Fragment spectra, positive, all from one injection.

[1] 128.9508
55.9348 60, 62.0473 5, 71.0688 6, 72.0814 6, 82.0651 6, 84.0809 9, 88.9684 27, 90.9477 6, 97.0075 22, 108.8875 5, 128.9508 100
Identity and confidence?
Likely inorganic or metal-containing ion. (p = 0.80). Observed at 128 s.

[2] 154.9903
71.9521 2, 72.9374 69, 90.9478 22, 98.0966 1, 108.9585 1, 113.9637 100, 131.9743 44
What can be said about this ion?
Likely inorganic or metal-containing ion. (p = 0.80). Observed at 129 s.

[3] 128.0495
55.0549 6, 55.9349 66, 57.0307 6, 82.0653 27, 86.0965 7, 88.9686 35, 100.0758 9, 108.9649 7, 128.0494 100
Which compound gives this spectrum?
Best ion formula, uncertain: C9H6N+. Another ion of the same compound would help confirm this. Some main peaks are unassigned, so the spectrum may be mixed. Observed at 139 s.

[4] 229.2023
57.9314 6, 72.9839 6, 84.0806 8 [C5H10N+], 103.8613 8, 123.9612 7, 155.1178 64 [C8H15N2O+], 155.8133 9, 156.1239 8, 229.2026 100 [C11H25N4O+ (precursor)]
Best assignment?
Likely formula C11H24N4O ([M+H]+, ion C11H25N4O+). A better scan would help confirm this. (p = 0.86). Observed at 149 s.
Structure candidates for C11H24N4O [M+H]+, most likely first: 14% NCCCNCCCCN1CCCNC1=O (in silico) | 3% N-(3-aminopropyl)-N'-(3-isocyanatopropyl)butane-1,4-diamine, NCCCNCCCCNCCCN=C=O | 83% none of these

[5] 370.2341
57.0646 4, 95.0603 5 [C5H7N2+], 110.0711 46 [C5H8N3+], 156.0770 9 [C6H10N3O2+], 210.0961 5, 251.9006 5, 266.2487 5 [C17H32NO+], 324.2282 23 [C17H30N3O3+], 370.2335 100 [C18H32N3O5+ (precursor)]
What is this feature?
Best ion formula, uncertain: C18H32N3O5+. Likely class: Carboxylic acids and derivatives. (p = 0.84). Observed at 154 s.

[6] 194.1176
58.0656 16 [C3H8N+], 73.0993 1, 107.0488 2, 135.0439 65 [C8H7O2+], 135.1157 2, 136.0478 2, 152.1638 1, 194.1174 100 [C11H16NO2+ (precursor)]
What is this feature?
Tentatively (4-carboxyphenyl)methyl-trimethylazanium, C[N+](C)(C)Cc1ccc(C(=O)O)cc1 (C11H16NO2, [M]+). (p = 0.58). Observed at 155 s.
Structure candidates for C11H16NO2 [M]+, most likely first: 58% (4-carboxyphenyl)methyl-trimethylazanium, C[N+](C)(C)Cc1ccc(C(=O)O)cc1 | 6% (3-carboxyphenyl)methyl-trimethylazanium, C[N+](C)(C)Cc1cccc(C(=O)O)c1 | 36% none of these

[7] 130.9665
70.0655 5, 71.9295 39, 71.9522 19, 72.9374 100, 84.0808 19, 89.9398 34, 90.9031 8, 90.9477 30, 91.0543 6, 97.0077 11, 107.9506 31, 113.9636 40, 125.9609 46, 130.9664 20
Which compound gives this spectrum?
Likely inorganic or metal-containing ion. (p = 0.80). Observed at 158 s.

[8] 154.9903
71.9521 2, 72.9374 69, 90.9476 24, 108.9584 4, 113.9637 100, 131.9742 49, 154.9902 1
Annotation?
Likely inorganic or metal-containing ion. (p = 0.80). Observed at 160 s.

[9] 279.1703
63.0229 7 [C5H3+], 86.0965 100 [C5H12N+], 120.0807 94 [C8H10N+], 166.0856 11 [C9H12NO2+], 204.0446 17, 211.9807 7, 258.2883 8, 276.7548 7
Annotation?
[M+H]+ of C15H22N2O3; probably H-Leu-Phe-OH, CC(C)CC(N)C(=O)NC(Cc1ccccc1)C(=O)O or a near isomer. Likely class: Carboxylic acids and derivatives. (p = 0.73). Observed at 163 s.
Structure candidates for C15H22N2O3 [M+H]+, most likely first: 45% H-Leu-Phe-OH, CC(C)CC(N)C(=O)NC(Cc1ccccc1)C(=O)O | 6% H-Ile-Phe, CCC(C)C(N)C(=O)NC(Cc1ccccc1)C(=O)O | 49% none of these

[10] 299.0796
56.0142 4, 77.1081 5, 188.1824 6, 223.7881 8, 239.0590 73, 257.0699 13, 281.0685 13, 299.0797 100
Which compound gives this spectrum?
Likely metal adduct ion. (p = 0.52). Observed at 165 s.

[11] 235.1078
69.9164 2, 96.9726 2, 101.0658 2, 147.0916 20 [C9H11N2+], 161.1073 3, 173.0711 5 [C10H9N2O+], 189.1024 16 [C11H13N2O+], 191.0814 69 [C10H11N2O2+], 217.0972 88 [C12H13N2O2+], 218.0993 2, 235.1079 100 [C12H15N2O3+ (precursor)]
What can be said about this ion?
Tentatively 4-(2-hydroxyethyl)-6,7-dimethyl-1H-quinoxaline-2,3-dione, Cc1cc2[nH]c(=O)c(=O)n(CCO)c2cc1C (C12H14N2O3, [M+H]+). (p = 0.56). Observed at 172 s.
Structure candidates for C12H14N2O3 [M+H]+, most likely first: 56% 4-(2-hydroxyethyl)-6,7-dimethyl-1H-quinoxaline-2,3-dione, Cc1cc2[nH]c(=O)c(=O)n(CCO)c2cc1C | 44% none of these

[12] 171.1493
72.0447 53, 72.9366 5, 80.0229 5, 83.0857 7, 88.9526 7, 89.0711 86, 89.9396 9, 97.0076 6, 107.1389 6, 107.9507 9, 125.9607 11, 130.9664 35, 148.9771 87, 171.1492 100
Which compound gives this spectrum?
Best ion formula, uncertain: C9H19N2O+. Observed at 186 s.

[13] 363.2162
81.0047 7, 87.0401 8, 105.0697 11 [C8H9+], 147.1168 39 [C11H15+], 173.8919 7, 193.1222 100 [C12H17O2+], 257.7738 8, 269.8831 8, 363.2168 42 [C21H31O5+ (precursor)]
Identity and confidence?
Likely formula C21H30O5 ([M+H]+, ion C21H31O5+). (p = 0.71). Observed at 187 s.

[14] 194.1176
54.0213 1, 58.0656 17 [C3H8N+], 71.9521 3, 107.0491 6 [C7H7O+], 111.9682 2, 135.0440 75 [C8H7O2+], 194.1176 100 [C11H16NO2+ (precursor)]
Which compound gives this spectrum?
Tentatively (4-carboxyphenyl)methyl-trimethylazanium, C[N+](C)(C)Cc1ccc(C(=O)O)cc1 (C11H16NO2, [M]+). (p = 0.58). Observed at 188 s.
Structure candidates for C11H16NO2 [M]+, most likely first: 58% (4-carboxyphenyl)methyl-trimethylazanium, C[N+](C)(C)Cc1ccc(C(=O)O)cc1 | 6% (3-carboxyphenyl)methyl-trimethylazanium, C[N+](C)(C)Cc1cccc(C(=O)O)c1 | 36% none of these

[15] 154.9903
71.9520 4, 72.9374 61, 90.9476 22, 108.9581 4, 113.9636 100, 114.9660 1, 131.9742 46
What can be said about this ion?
Likely inorganic or metal-containing ion. (p = 0.80). Observed at 191 s.

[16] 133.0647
61.0118 3, 91.0544 4 [C7H7+], 104.8514 3, 105.0699 45 [C8H9+], 133.0647 100 [C9H9O+ (precursor)]
What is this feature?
The ion is C9H9O+. (p = 1.00). Observed at 197 s.
Structure candidates, most likely first: 30% Hydrocinnamic acid, O=C(O)CCc1ccccc1 as [M+H-H2O]+ | 3% 1,4-dihydroinden-2-one, O=C1C=C2CC=CC=C2C1 as [M+H]+ | 67% none of these

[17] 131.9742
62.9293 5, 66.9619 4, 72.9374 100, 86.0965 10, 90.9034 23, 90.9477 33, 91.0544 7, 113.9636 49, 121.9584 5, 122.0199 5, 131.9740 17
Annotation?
Likely inorganic or metal-containing ion. (p = 0.80). Observed at 199 s.

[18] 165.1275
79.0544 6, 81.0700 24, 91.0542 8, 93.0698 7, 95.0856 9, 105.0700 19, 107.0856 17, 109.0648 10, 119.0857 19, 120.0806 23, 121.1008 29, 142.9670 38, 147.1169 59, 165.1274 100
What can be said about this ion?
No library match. No confident formula. Precursor loses H2O to 147.1169, C2H6O to 119.0857, C4H8 to 109.0648. Fragments with one fitting formula: 147.1169 C11H15+, 121.1008 C9H13+, 120.0806 C8H10N+, 119.0857 C9H11+, 109.0648 C7H9O+, 107.0856 C8H11+, 105.0700 C8H9+, 95.0856 C7H11+, 93.0698 C7H9+, 91.0542 C7H7+, 81.0700 C6H9+, 79.0544 C6H7+. Often a marker: 120.0806 (phenylalanine immonium); isomers are possible. Observed at 202 s.

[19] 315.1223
81.0700 3, 107.0491 58 [C7H7O+], 108.0525 2, 123.0440 23 [C7H7O2+], 133.0649 4, 145.0652 2, 149.0598 100 [C9H9O2+], 161.0599 8 [C10H9O2+], 261.0921 4 [C18H13O2+], 264.0782 2, 269.1180 2, 279.1003 17 [C18H15O3+], 297.1122 15 [C18H17O4+], 315.1225 9 [C18H19O5+ (precursor)]
Best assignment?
Likely formula C18H18O5 ([M+H]+, ion C18H19O5+). (p = 0.99). Observed at 215 s.
Structure candidates for C18H18O5 [M+H]+, most likely first: 23% 4-Hydroxyenterolactone, O=C1OCC(Cc2cccc(O)c2)C1Cc1ccc(O)c(O)c1 | 20% 4'-Hydroxyenterolactone, O=C1OCC(Cc2ccc(O)c(O)c2)C1Cc1cccc(O)c1 | 6% 5-Hydroxyenterolactone, O=C1OCC(Cc2cccc(O)c2)C1Cc1cc(O)cc(O)c1 | 5% 2'-Hydroxyenterolactone, O=C1OCC(Cc2cccc(O)c2O)C1Cc1cccc(O)c1 | 46% none of these

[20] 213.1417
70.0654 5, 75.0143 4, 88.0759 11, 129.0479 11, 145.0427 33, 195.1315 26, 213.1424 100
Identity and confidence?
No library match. No confident formula. Precursor loses H2O to 195.1315. Fragments with one fitting formula: 70.0654 C4H8N+. Observed at 216 s.

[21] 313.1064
107.0491 74 [C7H7O+], 145.0652 5 [C10H9O+], 156.0768 19, 158.0070 11, 194.0633 13, 221.0957 12 [C16H13O+], 231.0798 21 [C17H11O+], 249.0903 31 [C17H13O2+], 259.0754 21 [C18H11O2+], 277.0856 76 [C18H13O3+], 278.0881 5, 295.0960 100 [C18H15O4+], 296.0995 4, 313.1098 4 [C18H17O5+ (precursor)]
What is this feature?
Likely formula C18H16O5 ([M+H]+, ion C18H17O5+). (p = 0.84). Observed at 217 s.

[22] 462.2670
126.0219 100 [C2H8NO3S+], 133.1010 10 [C10H13+], 145.1014 9 [C11H13+], 157.1013 11 [C12H13+], 159.1170 11 [C12H15+], 185.1324 15 [C14H17+], 199.1480 10 [C15H19+], 208.0635 26 [C7H14NO4S+], 209.1323 32 [C16H17+], 213.1635 11 [C16H21+], 227.1434 30 [C16H19O+], 319.2422 44 [C24H31+], 337.2534 77 [C24H33O+], 462.2678 41 [C26H40NO4S+ (precursor)]
Best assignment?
Best ion formula, uncertain: C26H40NO4S+. (p = 0.64). Observed at 217 s.

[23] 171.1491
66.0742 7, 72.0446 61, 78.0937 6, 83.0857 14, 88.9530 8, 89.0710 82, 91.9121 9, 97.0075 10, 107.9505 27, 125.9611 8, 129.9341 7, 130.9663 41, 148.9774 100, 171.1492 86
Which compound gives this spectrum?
Best ion formula, uncertain: C9H19N2O+. Observed at 217 s.

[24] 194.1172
58.0656 16 [C3H8N+], 83.0549 1, 91.9114 2, 107.0490 2, 122.0900 2, 135.0440 58 [C8H7O2+], 194.1176 100 [C11H16NO2+ (precursor)]
What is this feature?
Tentatively (4-carboxyphenyl)methyl-trimethylazanium, C[N+](C)(C)Cc1ccc(C(=O)O)cc1 (C11H16NO2, [M]+). (p = 0.58). Observed at 218 s.
Structure candidates for C11H16NO2 [M]+, most likely first: 58% (4-carboxyphenyl)methyl-trimethylazanium, C[N+](C)(C)Cc1ccc(C(=O)O)cc1 | 6% (3-carboxyphenyl)methyl-trimethylazanium, C[N+](C)(C)Cc1cccc(C(=O)O)c1 | 36% none of these

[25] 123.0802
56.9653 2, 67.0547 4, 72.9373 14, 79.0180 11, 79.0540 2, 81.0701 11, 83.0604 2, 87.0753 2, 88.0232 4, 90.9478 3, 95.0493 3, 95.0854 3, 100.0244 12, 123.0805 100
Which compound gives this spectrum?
Likely formula C8H10O ([M+H]+, ion C8H11O+). Observed at 220 s.

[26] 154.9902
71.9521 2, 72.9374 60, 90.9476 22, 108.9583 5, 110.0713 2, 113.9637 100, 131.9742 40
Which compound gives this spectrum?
Likely inorganic or metal-containing ion. (p = 0.80). Observed at 224 s.

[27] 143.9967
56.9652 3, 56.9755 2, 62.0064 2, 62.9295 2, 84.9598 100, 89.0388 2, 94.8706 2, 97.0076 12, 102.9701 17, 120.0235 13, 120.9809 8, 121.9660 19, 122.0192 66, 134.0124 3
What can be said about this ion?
Likely inorganic or metal-containing ion. A better scan would help confirm this. (p = 0.78). Observed at 227 s.

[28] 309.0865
91.9144 1, 156.0188 1, 180.0814 1, 200.2023 1, 206.0842 5, 235.0865 1, 263.0814 100 [C16H11N2O2+], 264.0845 7, 281.0605 1, 281.0917 39 [C16H13N2O3+], 282.0953 2, 292.2643 1, 302.6772 1, 309.0866 89 [C17H13N2O4+ (precursor)]
What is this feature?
[M+H]+ of C17H12N2O4, probably Flazin, O=C(O)c1cc2c([nH]c3ccccc32)c(-c2ccc(CO)o2)n1. (p = 0.75). Observed at 228 s.
Structure candidates for C17H12N2O4 [M+H]+, most likely first: 75% Flazin, O=C(O)c1cc2c([nH]c3ccccc32)c(-c2ccc(CO)o2)n1 | 25% none of these

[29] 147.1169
58.9604 4, 64.9275 6, 81.0700 4 [C6H9+], 91.0542 23 [C7H7+], 105.0698 66 [C8H9+], 105.9530 4, 113.9678 4, 119.0856 65 [C9H11+], 123.9643 40, 124.0149 21, 147.1169 100 [C11H15+ (precursor)]
What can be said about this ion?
Best ion formula, uncertain: C11H15+. (p = 0.89). Observed at 243 s.

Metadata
Organism or sample type: Mus musculus
MS platform: Q Exactive
Study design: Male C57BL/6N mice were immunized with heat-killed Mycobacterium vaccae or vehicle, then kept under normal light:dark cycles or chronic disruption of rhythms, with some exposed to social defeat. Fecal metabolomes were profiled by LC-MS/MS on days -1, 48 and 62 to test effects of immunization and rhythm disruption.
Time: day 48
Setting: chronic disruption of rhythms
Material: feces
Treatment: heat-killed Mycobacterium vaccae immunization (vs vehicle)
Strain: C57BL/6N
Social defeat: SD
Latitude and longitude as deposited: 40.10 N, 107.25 W
Method: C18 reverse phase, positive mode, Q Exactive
Data set: ONR Primary - Stool
